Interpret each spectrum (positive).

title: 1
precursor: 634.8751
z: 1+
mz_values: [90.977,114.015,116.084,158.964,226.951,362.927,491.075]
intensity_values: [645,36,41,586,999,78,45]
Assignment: Reads as inorganic or metal-containing ion. Eluted at 13.9 min.

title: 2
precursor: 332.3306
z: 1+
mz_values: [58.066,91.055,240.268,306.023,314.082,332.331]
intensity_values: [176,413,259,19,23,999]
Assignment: [M]+ of C23H42N; a weak lead is Benzyl-dimethyl-tetradecylammonium, CCCCCCCCCCCCCC[N+](C)(C)Cc1ccccc1 or something close to it. Eluted at 13.8 min.
Structure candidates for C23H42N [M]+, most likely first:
Benzyl-dimethyl-tetradecylammonium, CCCCCCCCCCCCCC[N+](C)(C)Cc1ccccc1, p=62%
something else, p=38%
Peaks:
m/z 58.066 C3H8N+
m/z 91.055 C7H7+
m/z 332.331 precursor

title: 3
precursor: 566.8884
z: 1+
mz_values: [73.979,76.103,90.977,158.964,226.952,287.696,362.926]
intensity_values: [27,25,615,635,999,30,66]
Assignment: Reads as inorganic or metal-containing ion. Eluted at 13.9 min.

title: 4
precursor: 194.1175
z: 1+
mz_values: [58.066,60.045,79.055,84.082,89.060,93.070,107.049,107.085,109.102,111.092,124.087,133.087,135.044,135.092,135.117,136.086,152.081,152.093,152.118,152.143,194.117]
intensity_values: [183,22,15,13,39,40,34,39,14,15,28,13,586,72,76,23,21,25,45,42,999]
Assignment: Losses from the precursor: C3H9N to 135.044. Ranked ion formulas (unconfirmed): C11H16NO2+ (score 0.52, explains 64%). Top candidate: [M+H]+ of C11H15NO2. Under C11H16NO2+: fragments: 135.117 C10H15+, 135.044 C8H7O2+, 107.085 C8H11+, 107.049 C7H7O+, 93.070 C7H9+, 58.066 C3H8N+. Eluted at 13.8 min.

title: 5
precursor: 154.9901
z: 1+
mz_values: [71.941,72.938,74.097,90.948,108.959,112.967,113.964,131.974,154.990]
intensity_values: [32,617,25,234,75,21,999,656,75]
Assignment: Reads as inorganic or metal-containing ion. Eluted at 14.0 min.

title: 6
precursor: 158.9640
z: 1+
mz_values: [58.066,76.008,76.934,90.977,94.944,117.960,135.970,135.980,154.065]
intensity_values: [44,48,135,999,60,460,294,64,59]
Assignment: Reads as inorganic or metal-containing ion. Eluted at 13.9 min.

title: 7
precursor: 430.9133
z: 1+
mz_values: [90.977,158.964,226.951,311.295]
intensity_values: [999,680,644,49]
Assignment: Probably not a sample metabolite as such: salt cluster ion, C6H6O12Na7+. Eluted at 13.8 min.

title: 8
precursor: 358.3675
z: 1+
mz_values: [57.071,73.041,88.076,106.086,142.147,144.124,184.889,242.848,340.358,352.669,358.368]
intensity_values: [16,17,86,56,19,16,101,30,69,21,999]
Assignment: Composition C22H48NO2+; not identified further. Eluted at 13.9 min.
Peaks:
m/z 57.071 C4H9+
m/z 88.076 C4H10NO+
m/z 106.086 C4H12NO2+
m/z 340.358 C22H46NO+ (loss of H2O)
m/z 358.368 precursor

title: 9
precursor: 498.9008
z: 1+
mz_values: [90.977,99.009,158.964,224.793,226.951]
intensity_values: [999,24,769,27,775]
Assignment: Probably not a sample metabolite as such: salt cluster ion, C7H3O10F6Na6+. Eluted at 13.8 min.

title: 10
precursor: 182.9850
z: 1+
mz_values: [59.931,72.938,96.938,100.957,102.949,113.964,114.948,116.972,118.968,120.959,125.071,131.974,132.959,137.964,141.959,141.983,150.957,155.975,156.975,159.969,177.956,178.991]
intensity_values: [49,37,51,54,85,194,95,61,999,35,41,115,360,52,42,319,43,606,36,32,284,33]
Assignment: Reads as inorganic or metal-containing ion. Eluted at 14.0 min.

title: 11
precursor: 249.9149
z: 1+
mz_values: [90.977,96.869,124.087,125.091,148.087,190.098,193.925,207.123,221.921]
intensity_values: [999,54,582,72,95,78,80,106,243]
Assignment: Reads as inorganic or metal-containing ion. A better scan would help confirm this. Eluted at 13.8 min.

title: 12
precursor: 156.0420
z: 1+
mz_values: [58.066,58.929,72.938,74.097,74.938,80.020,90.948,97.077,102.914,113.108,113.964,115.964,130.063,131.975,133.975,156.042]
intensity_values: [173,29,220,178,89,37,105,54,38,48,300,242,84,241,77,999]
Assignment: Reads as inorganic or metal-containing ion. A better scan would help confirm this. Eluted at 13.9 min.

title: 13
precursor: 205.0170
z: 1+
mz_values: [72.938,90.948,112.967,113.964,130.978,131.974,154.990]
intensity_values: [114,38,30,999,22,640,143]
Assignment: Reads as inorganic or metal-containing ion. Eluted at 14.1 min.

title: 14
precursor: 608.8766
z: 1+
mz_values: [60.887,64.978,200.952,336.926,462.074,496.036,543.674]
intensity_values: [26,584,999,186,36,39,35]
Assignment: Reads as inorganic or metal-containing ion. Eluted at 13.9 min.

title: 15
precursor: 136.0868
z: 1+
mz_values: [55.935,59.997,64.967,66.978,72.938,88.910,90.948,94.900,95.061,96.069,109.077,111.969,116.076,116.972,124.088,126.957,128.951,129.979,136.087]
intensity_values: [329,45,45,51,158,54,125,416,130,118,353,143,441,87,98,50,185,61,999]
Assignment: Ion formula probably C7H10N3+. The call may need more than this one scan. Eluted at 14.0 min.

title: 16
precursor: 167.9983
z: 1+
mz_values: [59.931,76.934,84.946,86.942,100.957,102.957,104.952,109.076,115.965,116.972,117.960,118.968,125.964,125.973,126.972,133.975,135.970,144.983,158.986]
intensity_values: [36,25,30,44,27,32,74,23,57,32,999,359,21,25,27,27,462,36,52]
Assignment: Reads as inorganic or metal-containing ion. Eluted at 14.0 min.

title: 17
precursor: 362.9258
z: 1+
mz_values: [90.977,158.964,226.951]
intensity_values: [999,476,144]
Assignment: Probably not a sample metabolite as such: salt cluster ion, C5H5O10Na6+. Eluted at 13.8 min.

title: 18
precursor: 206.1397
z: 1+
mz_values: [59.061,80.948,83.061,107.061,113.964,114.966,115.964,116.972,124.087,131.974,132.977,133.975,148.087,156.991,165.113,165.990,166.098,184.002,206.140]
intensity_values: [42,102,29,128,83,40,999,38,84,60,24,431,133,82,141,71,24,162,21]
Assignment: Ion formula probably C10H16N5+. Another ion of the same compound would help confirm this. Some main peaks are unassigned, so the spectrum may be mixed. Eluted at 14.0 min.

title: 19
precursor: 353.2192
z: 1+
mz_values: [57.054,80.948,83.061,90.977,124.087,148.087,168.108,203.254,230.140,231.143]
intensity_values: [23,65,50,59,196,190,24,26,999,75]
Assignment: Fragments with one fitting formula: 148.087 C8H10N3+, 124.087 C6H10N3+, 83.061 C4H7N2+. Eluted at 14.0 min.

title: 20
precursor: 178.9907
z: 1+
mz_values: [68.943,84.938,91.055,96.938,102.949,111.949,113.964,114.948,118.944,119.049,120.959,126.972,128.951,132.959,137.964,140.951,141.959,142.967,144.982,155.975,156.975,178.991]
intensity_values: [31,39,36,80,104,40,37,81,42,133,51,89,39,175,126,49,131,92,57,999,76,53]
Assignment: Reads as inorganic or metal-containing ion. Eluted at 13.9 min.

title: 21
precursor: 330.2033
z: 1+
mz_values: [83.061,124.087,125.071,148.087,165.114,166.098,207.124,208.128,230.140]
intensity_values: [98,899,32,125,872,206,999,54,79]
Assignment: Ion formula probably C16H24N7O+. Another ion of the same compound would help confirm this. Eluted at 13.9 min.
Peaks:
m/z 83.061 C4H7N2+
m/z 124.087 C6H10N3+
m/z 148.087 C8H10N3+
m/z 165.114 C8H13N4+
m/z 166.098 C8H12N3O+
m/z 207.124 C10H15N4O+
m/z 230.140 C12H16N5+

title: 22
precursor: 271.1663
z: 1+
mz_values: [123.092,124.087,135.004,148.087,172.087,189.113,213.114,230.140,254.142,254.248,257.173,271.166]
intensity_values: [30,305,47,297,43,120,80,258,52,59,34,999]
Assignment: Ion formula probably C14H19N6+. Eluted at 13.9 min.
Peaks:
m/z 123.092 C7H11N2+
m/z 124.087 C6H10N3+
m/z 148.087 C8H10N3+
m/z 172.087 C10H10N3+ (loss of C4H9N3)
m/z 189.113 C10H13N4+ (loss of C4H6N2)
m/z 213.114 C12H13N4+ (loss of C2H6N2)
m/z 230.140 C12H16N5+ (loss of C2H3N)
m/z 254.142 C14H16N5+ (loss of NH3)
m/z 271.166 precursor

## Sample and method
Source given for the study: Rattus norvegicus
Acquired on: Q Exactive
Method: wash method
Data set: ONR Primary - Stool and Plasma
Keywords: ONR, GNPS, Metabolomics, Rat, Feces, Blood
